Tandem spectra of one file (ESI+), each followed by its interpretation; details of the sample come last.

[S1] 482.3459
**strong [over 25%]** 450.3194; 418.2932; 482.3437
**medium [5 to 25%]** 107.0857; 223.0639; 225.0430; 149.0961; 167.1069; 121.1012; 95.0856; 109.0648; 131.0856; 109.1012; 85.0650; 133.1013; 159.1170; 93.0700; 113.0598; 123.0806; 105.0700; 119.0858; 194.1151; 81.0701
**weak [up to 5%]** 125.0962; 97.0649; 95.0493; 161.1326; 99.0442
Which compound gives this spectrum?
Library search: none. No confident formula. Mass differences fit CH4O to 450.3194. Fragments with one fitting formula: 167.1069 C10H15O2+, 159.1170 C12H15+, 149.0961 C10H13O+, 133.1013 C10H13+, 131.0856 C10H11+, 119.0858 C9H11+, 113.0598 C6H9O2+, 109.1012 C8H13+, 109.0648 C7H9O+, 107.0857 C8H11+, 105.0700 C8H9+, 95.0856 C7H11+, 93.0700 C7H9+, 85.0650 C5H9O+, 81.0701 C6H9+. Eluted at 10.3 min.

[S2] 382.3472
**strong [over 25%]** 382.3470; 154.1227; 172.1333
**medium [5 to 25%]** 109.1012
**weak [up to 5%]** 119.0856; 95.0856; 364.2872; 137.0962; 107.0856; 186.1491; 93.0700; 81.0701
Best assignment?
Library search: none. No confident formula. Fragments with one fitting formula: 172.1333 C9H18NO2+, 154.1227 C9H16NO+, 119.0856 C9H11+, 109.1012 C8H13+, 95.0856 C7H11+. Eluted at 10.3 min.

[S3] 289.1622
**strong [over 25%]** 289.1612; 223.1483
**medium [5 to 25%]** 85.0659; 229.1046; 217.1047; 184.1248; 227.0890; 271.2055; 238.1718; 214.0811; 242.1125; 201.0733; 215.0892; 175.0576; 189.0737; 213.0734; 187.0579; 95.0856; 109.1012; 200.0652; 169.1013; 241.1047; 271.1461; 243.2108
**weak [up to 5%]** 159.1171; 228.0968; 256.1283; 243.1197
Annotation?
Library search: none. No confident formula. Mass differences fit C2H6O to 243.1197. Fragments with one fitting formula: 169.1013 C13H13+, 159.1171 C12H15+, 109.1012 C8H13+, 95.0856 C7H11+. Eluted at 10.3 min.

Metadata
Source given for the study: environmental samples
Acquired on: Q Exactive
Study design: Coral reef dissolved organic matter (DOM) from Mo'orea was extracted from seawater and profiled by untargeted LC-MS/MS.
Material: seawater DOM (PPL extract)
Method: Q Exactive LC-MS/MS, PPL extract
Setting: coral reef, Mo'orea
Study: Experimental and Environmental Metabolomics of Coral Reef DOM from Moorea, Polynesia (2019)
